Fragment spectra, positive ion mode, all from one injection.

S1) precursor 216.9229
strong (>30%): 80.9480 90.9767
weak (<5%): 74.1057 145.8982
Reads as inorganic or metal-containing ion. Confidence 0.65. Retention time: 519 s.

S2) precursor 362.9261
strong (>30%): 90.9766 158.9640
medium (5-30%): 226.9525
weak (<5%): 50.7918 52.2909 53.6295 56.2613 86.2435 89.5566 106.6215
Reads as salt cluster ion (C5H5O10Na6+). Confidence 0.94. Retention time: 584 s.

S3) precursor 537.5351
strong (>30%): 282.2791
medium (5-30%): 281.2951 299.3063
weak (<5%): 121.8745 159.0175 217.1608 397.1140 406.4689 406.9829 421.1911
Candidate ion formulas, none certain: C34H69N2O2+, score 0.48. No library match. Retention time: 534 s.

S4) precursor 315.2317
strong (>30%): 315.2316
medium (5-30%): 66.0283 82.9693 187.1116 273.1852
Precursor loses C3H6 to 273.1852. Assigned ions: 273.1852 C18H25O2+, 187.1116 C13H15O+. Likely formula C21H30O2 ([M+H]+, ion C21H31O2+). Confidence 0.71. Retention time: 464 s.
Ranked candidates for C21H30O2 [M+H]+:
- 1-(2-heptyl-6-propan-2-yl-4H-chromen-3-yl)ethanone, CCCCCCCC1=C(C(C)=O)Cc2cc(C(C)C)ccc2O1: 0.12
- O-Methyl sugiyl ether, COc1cc2c(cc1C(C)C)C(=O)CC1C(C)(C)CCCC21C: 0.06
- CCCC1(C(C)=O)CCC2=C3CCC(=O)C=C3CCC2C1CC: 0.04
- something else: 0.78

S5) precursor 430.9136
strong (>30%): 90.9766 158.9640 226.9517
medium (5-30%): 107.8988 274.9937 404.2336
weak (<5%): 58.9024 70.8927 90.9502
Reads as salt cluster ion (C6H6O12Na7+). Confidence 0.84. Retention time: 582 s.

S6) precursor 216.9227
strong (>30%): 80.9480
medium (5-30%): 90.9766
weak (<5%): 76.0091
Reads as salt cluster ion (C2H2O4ClNa4+). This scan alone may not settle the call. Confidence 0.95. Retention time: 545 s.

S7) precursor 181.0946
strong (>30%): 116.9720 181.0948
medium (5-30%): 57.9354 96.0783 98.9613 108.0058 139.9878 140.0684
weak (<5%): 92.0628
Best ion formula, uncertain: C7H14N2NaO2+. Some main peaks are unassigned, so the spectrum may be mixed. Retention time: 539 s.

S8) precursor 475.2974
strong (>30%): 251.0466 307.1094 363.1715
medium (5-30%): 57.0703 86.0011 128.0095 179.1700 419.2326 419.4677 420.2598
Assigned ions: 363.1715 C20H28O4P+, 307.1094 C16H20O4P+, 251.0466 C12H12O4P+. Tentatively bis(2,4-ditert-butylphenyl) hydrogen phosphate, CC(C)(C)c1ccc(OP(=O)(O)Oc2ccc(C(C)(C)C)cc2C(C)(C)C)c(C(C)(C)C)c1 (C28H43O4P, [M+H]+). Likely class: Organic phosphoric acids and derivatives. Confidence 0.57. Retention time: 455 s.
Ranked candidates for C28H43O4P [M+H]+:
- bis(2,4-ditert-butylphenyl) hydrogen phosphate, CC(C)(C)c1ccc(OP(=O)(O)Oc2ccc(C(C)(C)C)cc2C(C)(C)C)c(C(C)(C)C)c1: 0.57
- something else: 0.43

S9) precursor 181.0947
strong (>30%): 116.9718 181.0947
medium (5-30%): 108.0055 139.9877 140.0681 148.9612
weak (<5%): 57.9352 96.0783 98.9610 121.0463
Fragment formulas: 140.0681 C5H11NNaO2+, 108.0055 C3H3NNaO2+. Best ion formula, uncertain: C7H14N2NaO2+. Some main peaks are unassigned, so the spectrum may be mixed. Retention time: 472 s.

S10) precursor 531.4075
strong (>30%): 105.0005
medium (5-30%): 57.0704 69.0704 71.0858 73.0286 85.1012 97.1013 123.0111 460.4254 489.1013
Fragments: 105.0005 C3H5O2S+, 73.0286 C3H5O2+, 57.0704 C4H9+. Likely CCCCCCCCCCCCOC(=O)CCSCCC(=O)OCCCCCCC(O)CCCCC or a close isomer (C30H58O5S, [M+H]+). Likely class: Carboxylic acids and derivatives. Confidence 0.85. Retention time: 588 s.
Ranked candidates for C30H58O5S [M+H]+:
- Didodecyl 3,3'-sulphinylbispropionate, CCCCCCCCCCCCOC(=O)CC[S+]([O-])CCC(=O)OCCCCCCCCCCCC: 0.30
- CCCCCCCCCCCCOC(=O)CCSCCC(=O)OCCCCCCC(O)CCCCC: 0.05
- CCCCCCCCCCCCOC(=O)CCSCC(O)C(=O)OCCCCCCCCCCCC: 0.04
- CC(C)CCCCCCCCCOC(=O)CC[S+]([O-])CCC(=O)OCCCCCCCCCC(C)C (in silico): 0.03
- CCCCCCCCCCCCOC(=O)CCSCCC(=O)OCCCCCCCCCCCCO (in silico): 0.03
- something else: 0.55

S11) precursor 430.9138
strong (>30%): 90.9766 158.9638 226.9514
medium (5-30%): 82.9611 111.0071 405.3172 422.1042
Reads as salt cluster ion (C6H6O12Na7+). Confidence 0.84. Retention time: 471 s.

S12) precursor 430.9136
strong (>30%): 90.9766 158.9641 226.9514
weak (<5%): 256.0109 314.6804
Reads as salt cluster ion (C6H6O12Na7+). Confidence 0.84. Retention time: 493 s.

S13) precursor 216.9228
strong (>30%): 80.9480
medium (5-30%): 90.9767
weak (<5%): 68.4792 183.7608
Reads as salt cluster ion (C2O2ClF3Na3+). Confidence 0.97. Retention time: 495 s.

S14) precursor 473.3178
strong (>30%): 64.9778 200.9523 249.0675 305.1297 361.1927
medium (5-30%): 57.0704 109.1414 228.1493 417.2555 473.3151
Precursor loses C4H8 to 417.2555. Peaks explained: 417.2555 C25H38O3P+, 361.1927 C21H30O3P+, 305.1297 C17H22O3P+, 249.0675 C13H14O3P+, 57.0704 C4H9+. Likely formula C29H45O3P ([M+H]+, ion C29H46O3P+). Confidence 0.86. Retention time: 547 s.
Ranked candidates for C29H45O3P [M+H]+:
- CC(C)(C)c1ccc(OP(C)(=O)Oc2ccc(C(C)(C)C)cc2C(C)(C)C)c(C(C)(C)C)c1: 0.25
- bis(2,4-ditert-butylphenyl) methyl phosphite, COP(Oc1ccc(C(C)(C)C)cc1C(C)(C)C)Oc1ccc(C(C)(C)C)cc1C(C)(C)C: 0.14
- Cc1cc(C(C)(C)C)c(OP(O)Oc2ccc(C(C)(C)C)cc2C(C)(C)C)c(C(C)(C)C)c1: 0.11
- something else: 0.50

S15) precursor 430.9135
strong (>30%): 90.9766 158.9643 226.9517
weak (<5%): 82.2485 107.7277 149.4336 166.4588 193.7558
Reads as salt cluster ion (C6H6O12Na7+). Confidence 0.84. Retention time: 559 s.

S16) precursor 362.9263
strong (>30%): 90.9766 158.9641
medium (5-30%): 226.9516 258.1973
Reads as salt cluster ion (C5H5O10Na6+). Confidence 0.94. Retention time: 473 s.

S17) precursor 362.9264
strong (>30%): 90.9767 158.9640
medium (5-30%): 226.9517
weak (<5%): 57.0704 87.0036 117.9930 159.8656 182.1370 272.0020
Reads as salt cluster ion (C5H5O10Na6+). Confidence 0.94. Retention time: 517 s.

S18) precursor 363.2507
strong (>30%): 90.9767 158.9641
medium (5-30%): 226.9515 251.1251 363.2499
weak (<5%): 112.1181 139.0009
Ion formula C20H36NaO4+; adduct and structure open. Some main peaks are unassigned, so the spectrum may be mixed. Retention time: 521 s.

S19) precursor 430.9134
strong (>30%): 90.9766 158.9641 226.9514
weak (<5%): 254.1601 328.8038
Reads as salt cluster ion (C6H6O12Na7+). Confidence 0.84. Retention time: 604 s.

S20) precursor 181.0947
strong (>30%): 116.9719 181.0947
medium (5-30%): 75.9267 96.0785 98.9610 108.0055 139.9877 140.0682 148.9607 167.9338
Assigned ions: 108.0055 C3H3NNaO2+, 96.0785 C4H11NNa+. Best ion formula, uncertain: C7H14N2NaO2+. Retention time: 516 s.

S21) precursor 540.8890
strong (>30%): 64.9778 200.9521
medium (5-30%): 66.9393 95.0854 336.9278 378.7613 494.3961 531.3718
Reads as inorganic or metal-containing ion. Confidence 0.80. Retention time: 511 s.

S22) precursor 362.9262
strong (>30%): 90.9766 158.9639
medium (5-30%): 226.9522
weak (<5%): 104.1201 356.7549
Reads as salt cluster ion (C5H5O10Na6+). Confidence 0.94. Retention time: 539 s.

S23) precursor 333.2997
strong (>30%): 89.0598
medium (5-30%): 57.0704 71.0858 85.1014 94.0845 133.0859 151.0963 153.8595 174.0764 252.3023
Fragment formulas: 151.0963 C6H15O4+, 71.0858 C5H11+. Tentatively 2-[2-(2-tridecoxyethoxy)ethoxy]ethanol, CCCCCCCCCCCCCOCCOCCOCCO or a related isomer (C19H40O4, [M+H]+). Likely class: Organooxygen compounds. Confidence 0.62. Retention time: 457 s.
Ranked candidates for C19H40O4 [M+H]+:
- 2-[2-(2-tridecoxyethoxy)ethoxy]ethanol, CCCCCCCCCCCCCOCCOCCOCCO: 0.62
- 2-[2-[2-(11-methyldodecoxy)ethoxy]ethoxy]ethanol, CC(C)CCCCCCCCCCOCCOCCOCCO: 0.04
- something else: 0.34

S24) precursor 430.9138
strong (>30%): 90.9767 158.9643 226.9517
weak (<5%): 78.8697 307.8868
Reads as salt cluster ion (C6H6O12Na7+). Confidence 0.84. Retention time: 515 s.

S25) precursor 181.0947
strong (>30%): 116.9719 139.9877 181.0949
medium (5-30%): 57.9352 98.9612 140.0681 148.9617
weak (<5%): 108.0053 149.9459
Fragment formulas: 140.0681 C5H11NNaO2+, 108.0053 C3H3NNaO2+. Best ion formula, uncertain: C7H14N2NaO2+. Some main peaks are unassigned, so the spectrum may be mixed. Retention time: 494 s.

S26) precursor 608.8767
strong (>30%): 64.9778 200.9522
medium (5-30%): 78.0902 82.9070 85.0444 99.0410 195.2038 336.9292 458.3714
Reads as inorganic or metal-containing ion. Confidence 0.80. Retention time: 510 s.

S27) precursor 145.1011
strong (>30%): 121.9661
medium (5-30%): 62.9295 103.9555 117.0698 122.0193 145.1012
Ion formula C11H13+; adduct and structure open. This scan alone may not settle the call. Some main peaks are unassigned, so the spectrum may be mixed. Retention time: 443 s.

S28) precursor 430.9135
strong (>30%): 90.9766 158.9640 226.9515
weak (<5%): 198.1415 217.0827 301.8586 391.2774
Reads as salt cluster ion (C6H6O12Na7+). Confidence 0.84. Retention time: 537 s.

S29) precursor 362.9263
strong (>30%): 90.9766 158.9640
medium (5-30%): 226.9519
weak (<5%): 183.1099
Reads as salt cluster ion (C5H5O10Na6+). Confidence 0.94. Retention time: 562 s.

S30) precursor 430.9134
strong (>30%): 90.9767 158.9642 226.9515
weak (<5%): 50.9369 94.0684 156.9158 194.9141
Reads as salt cluster ion (C6H6O12Na7+). Confidence 0.84. Retention time: 626 s.

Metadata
Source given for the study: environmental samples
Mass spectrometer: Q Exactive
Study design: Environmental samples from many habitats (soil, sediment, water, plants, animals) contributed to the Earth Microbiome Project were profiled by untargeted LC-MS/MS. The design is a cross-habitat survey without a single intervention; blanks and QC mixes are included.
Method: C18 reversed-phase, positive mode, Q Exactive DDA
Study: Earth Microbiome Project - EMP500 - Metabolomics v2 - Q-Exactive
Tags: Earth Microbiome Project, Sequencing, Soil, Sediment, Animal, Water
